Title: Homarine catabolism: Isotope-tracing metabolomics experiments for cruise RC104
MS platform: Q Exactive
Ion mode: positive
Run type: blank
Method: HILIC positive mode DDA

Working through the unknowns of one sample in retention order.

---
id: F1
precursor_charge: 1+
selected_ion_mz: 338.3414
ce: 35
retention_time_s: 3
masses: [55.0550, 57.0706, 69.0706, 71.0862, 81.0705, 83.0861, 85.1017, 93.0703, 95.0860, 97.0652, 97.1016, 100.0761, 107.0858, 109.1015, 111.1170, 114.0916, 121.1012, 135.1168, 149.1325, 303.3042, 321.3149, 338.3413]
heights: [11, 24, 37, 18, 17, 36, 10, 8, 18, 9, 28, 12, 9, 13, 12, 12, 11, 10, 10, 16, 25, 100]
annotation: ["C4H7+", "C4H9+", "C5H9+", "C5H11+", "C6H9+", "C6H11+", "C6H13+", "C7H9+", "C7H11+", "C6H9O+", "C7H13+", "C5H10NO+", "C8H11+", "C8H13+", "C8H15+", "C6H12NO+", "C9H13+", "C10H15+", "C11H17+", null, null, "C22H44NO+ precursor"]
C22H44NO+; most likely C22H43NO as [M+H]+. No structure assigned.

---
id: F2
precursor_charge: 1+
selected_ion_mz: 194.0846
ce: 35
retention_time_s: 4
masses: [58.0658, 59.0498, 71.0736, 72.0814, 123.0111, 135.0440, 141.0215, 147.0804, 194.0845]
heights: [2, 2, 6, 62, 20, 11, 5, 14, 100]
annotation: [null, null, null, "C4H10N+", "C3H7O3S+", null, null, null, "C7H16NO3S+ precursor"]
Best ion formula, uncertain: C7H16NO3S+.

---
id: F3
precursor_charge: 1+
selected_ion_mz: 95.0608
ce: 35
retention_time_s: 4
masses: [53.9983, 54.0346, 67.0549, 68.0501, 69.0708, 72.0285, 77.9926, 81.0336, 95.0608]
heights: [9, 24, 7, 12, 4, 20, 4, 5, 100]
Precursor loses HCN to 68.0501. Small ions: 68.0501 C4H6N+, 67.0549 C5H7+. Formula: undetermined. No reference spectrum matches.

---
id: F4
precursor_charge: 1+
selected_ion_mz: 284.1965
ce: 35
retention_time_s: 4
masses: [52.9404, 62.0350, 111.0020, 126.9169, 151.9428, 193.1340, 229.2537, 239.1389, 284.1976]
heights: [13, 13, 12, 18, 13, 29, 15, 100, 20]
annotation: [null, null, null, null, null, "C11H17N2O+", null, "C12H19N2O3+", "C14H26N3O3+ precursor"]
Best ion formula, uncertain: C14H26N3O3+. A better scan would help confirm this.

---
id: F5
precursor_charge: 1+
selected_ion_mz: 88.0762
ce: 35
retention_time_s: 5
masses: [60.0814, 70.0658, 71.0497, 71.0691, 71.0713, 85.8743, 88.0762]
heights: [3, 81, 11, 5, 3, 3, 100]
Precursor loses NH3 to 71.0497, H2O to 70.0658. Small ions: 71.0497 C4H7O+, 70.0658 C4H8N+. Often a marker: 70.0658 (proline immonium); isomers are possible. Formula: undetermined. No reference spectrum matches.

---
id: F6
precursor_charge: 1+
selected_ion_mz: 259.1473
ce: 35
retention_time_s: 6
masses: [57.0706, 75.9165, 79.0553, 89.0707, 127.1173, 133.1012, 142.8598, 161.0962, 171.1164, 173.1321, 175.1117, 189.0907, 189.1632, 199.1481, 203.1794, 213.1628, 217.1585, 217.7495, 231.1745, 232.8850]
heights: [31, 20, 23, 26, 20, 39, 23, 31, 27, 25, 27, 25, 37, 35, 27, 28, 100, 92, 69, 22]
Small ions: 133.1012 C10H13+, 89.0707 C3H9N2O+, 57.0706 C4H9+. Formula: undetermined. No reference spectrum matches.

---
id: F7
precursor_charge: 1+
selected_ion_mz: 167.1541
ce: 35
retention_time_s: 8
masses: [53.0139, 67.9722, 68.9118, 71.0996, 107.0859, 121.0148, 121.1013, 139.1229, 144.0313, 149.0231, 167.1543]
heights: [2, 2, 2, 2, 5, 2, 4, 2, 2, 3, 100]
annotation: ["C2HN2+", null, null, null, "C8H11+", null, "C9H13+", "C8H15N2+", null, null, "C10H19N2+ precursor"]
Best ion formula, uncertain: C10H19N2+.
Chance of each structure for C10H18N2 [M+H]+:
(1,3,3-trimethyl-2-bicyclo[2.2.1]heptanylidene)hydrazine, CC12CCC(C1)C(C)(C)C2=NN, p=11%
2-diazo-1,1,3,3-tetramethylcyclohexane, CC1(C)CCCC(C)(C)C1=[N+]=[N-], p=3%
none of these, p=86%

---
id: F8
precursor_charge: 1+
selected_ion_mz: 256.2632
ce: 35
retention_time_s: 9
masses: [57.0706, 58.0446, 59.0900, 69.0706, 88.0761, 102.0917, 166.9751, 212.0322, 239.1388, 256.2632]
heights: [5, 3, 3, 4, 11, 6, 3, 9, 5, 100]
annotation: ["C4H9+", null, null, "C5H9+", "C4H10NO+", "C5H12NO+", null, null, null, "C16H34NO+ precursor"]
Tentatively Palmitamide, CCCCCCCCCCCCCCCC(N)=O or a related isomer (C16H33NO, [M+H]+). The spectrum may be mixed.
Chance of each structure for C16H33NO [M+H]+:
Palmitamide, CCCCCCCCCCCCCCCC(N)=O, p=52%
none of these, p=48%

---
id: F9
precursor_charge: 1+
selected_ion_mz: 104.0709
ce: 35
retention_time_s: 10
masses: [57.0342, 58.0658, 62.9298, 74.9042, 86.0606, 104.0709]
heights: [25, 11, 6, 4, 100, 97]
annotation: ["C3H5O+", "C3H8N+", null, null, "C4H8NO+", "C4H10NO2+ precursor"]
Likely 3-aminoisobutanoic acid, CC(CN)C(=O)O (C4H9NO2, [M+H]+).
Chance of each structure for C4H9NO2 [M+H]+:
3-aminoisobutanoic acid, CC(CN)C(=O)O, p=80%
none of these, p=20%

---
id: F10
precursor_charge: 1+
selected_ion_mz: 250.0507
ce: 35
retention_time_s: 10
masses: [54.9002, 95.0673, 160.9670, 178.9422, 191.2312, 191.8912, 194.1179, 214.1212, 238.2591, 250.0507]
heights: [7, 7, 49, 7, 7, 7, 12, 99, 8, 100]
Ion formula C7H17KNO4S+; adduct and structure open. Another ion of the same compound would help confirm this.

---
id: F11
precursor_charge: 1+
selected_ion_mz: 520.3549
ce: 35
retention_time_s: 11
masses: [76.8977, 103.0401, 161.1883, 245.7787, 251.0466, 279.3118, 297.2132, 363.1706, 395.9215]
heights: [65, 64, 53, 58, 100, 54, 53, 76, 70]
Best ion formula, uncertain: C30H51NO4P+. A better scan would help confirm this. Some main peaks are unassigned, so the spectrum may be mixed.

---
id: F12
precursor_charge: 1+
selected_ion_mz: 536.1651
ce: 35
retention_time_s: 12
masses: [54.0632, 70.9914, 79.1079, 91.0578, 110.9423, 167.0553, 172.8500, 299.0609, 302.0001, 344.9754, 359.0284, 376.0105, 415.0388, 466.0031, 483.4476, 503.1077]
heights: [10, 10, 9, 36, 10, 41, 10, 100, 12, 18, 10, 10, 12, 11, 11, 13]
Reads as siloxane background ion.

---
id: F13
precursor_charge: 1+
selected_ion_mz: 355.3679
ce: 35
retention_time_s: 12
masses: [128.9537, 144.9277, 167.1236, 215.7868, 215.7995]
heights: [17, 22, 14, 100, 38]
Ion formula C22H47N2O+; adduct and structure open. Another ion of the same compound would help confirm this. Some main peaks are unassigned, so the spectrum may be mixed.

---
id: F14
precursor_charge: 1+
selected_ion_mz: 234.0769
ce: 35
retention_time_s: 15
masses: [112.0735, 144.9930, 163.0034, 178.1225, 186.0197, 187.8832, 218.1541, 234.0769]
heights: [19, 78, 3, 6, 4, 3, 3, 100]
annotation: ["C4H11NNaO+", "C3H6NaO3S+", null, null, null, null, null, "C7H17NNaO4S+ precursor"]
[M+Na]+ of C7H17NO4S; best candidate, uncertain: C[N+](C)(CCO)CCCS(=O)(=O)[O-]. Class: Organic sulfonic acids and derivatives.
Chance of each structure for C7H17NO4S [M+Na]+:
C[N+](C)(CCO)CCCS(=O)(=O)[O-], p=54%
none of these, p=46%

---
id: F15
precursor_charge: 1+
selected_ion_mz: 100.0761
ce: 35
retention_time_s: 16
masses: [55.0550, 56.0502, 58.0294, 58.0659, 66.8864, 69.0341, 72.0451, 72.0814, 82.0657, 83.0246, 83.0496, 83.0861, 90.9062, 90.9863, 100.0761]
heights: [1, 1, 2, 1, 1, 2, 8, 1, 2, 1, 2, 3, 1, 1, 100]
annotation: ["C4H7+", "C3H6N+", "C2H4NO+", "C3H8N+", null, "C4H5O+", "C3H6NO+", "C4H10N+", "C5H8N+", null, "C5H7O+", null, null, null, "C5H10NO+ precursor"]
C5H10NO+; most likely C5H9NO as [M+H]+. No structure assigned.
Chance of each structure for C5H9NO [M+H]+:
Butyl isocyanate, CCCCN=C=O, p=16%
4-ethylazetidin-2-one, CCC1CC(=O)N1, p=7%
none of these, p=77%

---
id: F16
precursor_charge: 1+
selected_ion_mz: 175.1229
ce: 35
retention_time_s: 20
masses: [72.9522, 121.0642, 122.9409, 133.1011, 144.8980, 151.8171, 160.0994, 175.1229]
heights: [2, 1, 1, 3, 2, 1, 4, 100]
Best ion formula, uncertain: C11H15N2+.

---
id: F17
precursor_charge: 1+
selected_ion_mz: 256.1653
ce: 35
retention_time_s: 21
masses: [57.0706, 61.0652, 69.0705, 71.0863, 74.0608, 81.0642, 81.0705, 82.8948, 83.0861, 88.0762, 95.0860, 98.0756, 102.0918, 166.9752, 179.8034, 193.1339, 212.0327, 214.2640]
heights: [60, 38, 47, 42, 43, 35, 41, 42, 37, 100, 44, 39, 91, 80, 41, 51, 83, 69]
annotation: ["C4H9+", "C3H9O+", "C5H9+", "C5H11+", "C3H8NO+", null, "C6H9+", null, "C6H11+", "C4H10NO+", "C7H11+", null, "C5H12NO+", null, null, "C11H17N2O+", null, null]
Best ion formula, uncertain: C12H22N3O3+. The spectrum may be mixed.

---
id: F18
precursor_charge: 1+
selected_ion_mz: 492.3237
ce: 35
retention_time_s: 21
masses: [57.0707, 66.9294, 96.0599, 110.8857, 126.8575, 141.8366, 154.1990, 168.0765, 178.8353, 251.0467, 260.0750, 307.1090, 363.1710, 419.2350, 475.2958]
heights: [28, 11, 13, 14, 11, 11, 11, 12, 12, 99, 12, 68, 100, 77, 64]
Ion formula C28H47NO4P+; adduct and structure open. A better scan would help confirm this.

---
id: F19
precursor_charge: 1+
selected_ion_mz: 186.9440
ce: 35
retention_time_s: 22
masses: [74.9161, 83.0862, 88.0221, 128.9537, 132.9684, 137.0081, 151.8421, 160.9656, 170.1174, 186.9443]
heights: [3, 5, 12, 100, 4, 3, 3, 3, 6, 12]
Reads as inorganic or metal-containing ion.

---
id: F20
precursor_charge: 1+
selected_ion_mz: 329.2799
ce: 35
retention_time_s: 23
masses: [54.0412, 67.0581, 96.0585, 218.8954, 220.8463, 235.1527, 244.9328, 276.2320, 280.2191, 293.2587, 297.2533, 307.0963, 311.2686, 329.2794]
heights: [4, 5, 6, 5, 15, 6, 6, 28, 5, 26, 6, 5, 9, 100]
Best ion formula, uncertain: C18H37N2O3+.

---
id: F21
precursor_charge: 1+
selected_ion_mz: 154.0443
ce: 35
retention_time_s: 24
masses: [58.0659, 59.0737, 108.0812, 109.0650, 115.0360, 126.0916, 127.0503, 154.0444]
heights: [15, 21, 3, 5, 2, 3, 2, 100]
Small ions: 109.0650 C7H9O+. Formula: undetermined. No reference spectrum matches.

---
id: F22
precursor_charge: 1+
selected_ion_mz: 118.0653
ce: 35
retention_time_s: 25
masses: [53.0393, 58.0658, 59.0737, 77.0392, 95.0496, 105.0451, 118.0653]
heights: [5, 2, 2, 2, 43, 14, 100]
Best ion formula, uncertain: C8H8N+.
